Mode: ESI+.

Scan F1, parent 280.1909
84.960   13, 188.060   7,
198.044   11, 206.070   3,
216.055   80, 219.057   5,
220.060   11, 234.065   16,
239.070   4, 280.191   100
Best ion formula, uncertain: C16H26NO3+. This scan alone may not settle the call. tR 2.7 min.

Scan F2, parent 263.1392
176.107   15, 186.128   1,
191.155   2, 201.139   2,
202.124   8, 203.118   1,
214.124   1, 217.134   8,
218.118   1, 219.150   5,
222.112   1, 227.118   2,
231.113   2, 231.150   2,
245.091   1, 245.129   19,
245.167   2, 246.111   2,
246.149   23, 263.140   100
Ion formula C14H19N2O3+; adduct and structure open. tR 2.7 min.
Annotated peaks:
263.140 precursor
245.129 C14H17N2O2+
231.113 C13H15N2O2+
227.118 C14H15N2O+
222.112 C12H16NO3+
219.150 C13H19N2O+
218.118 C13H16NO2+
217.134 C13H17N2O+
203.118 C12H15N2O+
202.124 C13H16NO+
201.139 C13H17N2+
191.155 C12H19N2+
186.128 C13H16N+
176.107 C11H14NO+

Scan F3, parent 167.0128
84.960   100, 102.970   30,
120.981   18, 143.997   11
Reads as inorganic or metal-containing ion. tR 2.8 min.

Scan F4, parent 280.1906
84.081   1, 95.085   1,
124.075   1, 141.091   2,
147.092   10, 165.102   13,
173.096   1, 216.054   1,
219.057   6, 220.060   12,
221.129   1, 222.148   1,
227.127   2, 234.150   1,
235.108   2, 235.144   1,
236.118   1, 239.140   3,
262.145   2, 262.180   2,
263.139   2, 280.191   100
Best ion formula, uncertain: C16H26NO3+. This scan alone may not settle the call. tR 2.9 min.

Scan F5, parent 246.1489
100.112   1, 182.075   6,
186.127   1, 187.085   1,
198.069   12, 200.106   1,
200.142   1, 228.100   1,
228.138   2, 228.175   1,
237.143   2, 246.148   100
Best ion formula, uncertain: C15H20NO2+. tR 2.9 min.

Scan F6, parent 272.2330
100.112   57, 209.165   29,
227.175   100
Candidate ion formulas, none certain: C14H30N3O2+, score 0.84. Top candidate: [M+H]+ of C14H29N3O2. Assuming C14H30N3O2+: main product ions: 227.175 C12H23N2O2+, 209.165 C12H21N2O+, 100.112 C6H14N+. Mass differences fit C2H7N to 227.175. tR 2.9 min.

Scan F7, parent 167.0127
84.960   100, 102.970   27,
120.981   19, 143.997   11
Reads as inorganic or metal-containing ion. tR 2.9 min.

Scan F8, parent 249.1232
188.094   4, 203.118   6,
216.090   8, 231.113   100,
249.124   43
Ion C13H17N2O3+, likely [M+H]+ of C13H16N2O3; structure open. tR 2.9 min.
Candidates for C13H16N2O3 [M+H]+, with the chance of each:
CC1=C(N2CC2)C(=O)C(CCO)=C(N2CC2)C1=O, p=0.07
Cc1c(CO)c2c(n1C)C(=O)C=C(N(C)C)C2=O, p=0.07
none of these, p=0.86
Annotated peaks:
249.124 precursor
231.113 C13H15N2O2+
203.118 C12H15N2O+

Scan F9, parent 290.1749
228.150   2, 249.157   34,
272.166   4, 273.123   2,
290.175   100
Ion formula C17H24NO3+; adduct and structure open. This scan alone may not settle the call. tR 3.0 min.

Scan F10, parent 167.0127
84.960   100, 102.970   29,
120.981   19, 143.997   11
Reads as inorganic or metal-containing ion. tR 3.0 min.

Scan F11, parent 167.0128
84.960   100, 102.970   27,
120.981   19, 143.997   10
Reads as inorganic or metal-containing ion. tR 3.1 min.

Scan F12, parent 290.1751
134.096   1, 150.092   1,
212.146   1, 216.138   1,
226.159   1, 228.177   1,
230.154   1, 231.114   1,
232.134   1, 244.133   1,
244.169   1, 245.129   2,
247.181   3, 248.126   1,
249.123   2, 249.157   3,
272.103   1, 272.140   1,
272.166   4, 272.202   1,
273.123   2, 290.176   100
Ion formula C17H24NO3+; adduct and structure open. tR 3.1 min.

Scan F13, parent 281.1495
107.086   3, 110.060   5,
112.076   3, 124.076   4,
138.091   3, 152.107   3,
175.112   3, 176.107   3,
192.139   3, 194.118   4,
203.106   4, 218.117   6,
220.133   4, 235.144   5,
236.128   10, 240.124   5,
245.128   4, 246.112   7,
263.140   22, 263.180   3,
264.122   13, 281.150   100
Best ion formula, uncertain: C14H21N2O4+. tR 3.2 min.
Annotated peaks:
281.150 precursor
263.140 C14H19N2O3+
246.112 C14H16NO3+
245.128 C14H17N2O2+
240.124 C12H18NO4+
236.128 C13H18NO3+
235.144 C13H19N2O2+
220.133 C13H18NO2+
218.117 C13H16NO2+
203.106 C13H15O2+
194.118 C11H16NO2+
192.139 C12H18NO+
176.107 C11H14NO+
175.112 C12H15O+
152.107 C9H14NO+
138.091 C8H12NO+
124.076 C7H10NO+
112.076 C6H10NO+
110.060 C6H8NO+
107.086 C8H11+

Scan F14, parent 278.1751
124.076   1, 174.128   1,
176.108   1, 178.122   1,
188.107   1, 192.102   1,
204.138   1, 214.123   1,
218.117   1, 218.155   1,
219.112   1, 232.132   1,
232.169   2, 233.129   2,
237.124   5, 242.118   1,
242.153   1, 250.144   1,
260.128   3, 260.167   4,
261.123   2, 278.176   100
Ion C16H24NO3+, likely [M+H]+ of C16H23NO3; structure open. tR 3.2 min.

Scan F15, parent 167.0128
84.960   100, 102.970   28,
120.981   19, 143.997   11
Reads as inorganic or metal-containing ion. tR 3.2 min.

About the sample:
Source given for the study: environmental samples
Mass spectrometer: Q Exactive
This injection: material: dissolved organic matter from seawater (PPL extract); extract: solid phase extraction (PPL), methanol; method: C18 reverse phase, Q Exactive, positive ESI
Data set: Lab ETNP 2017 and 2018
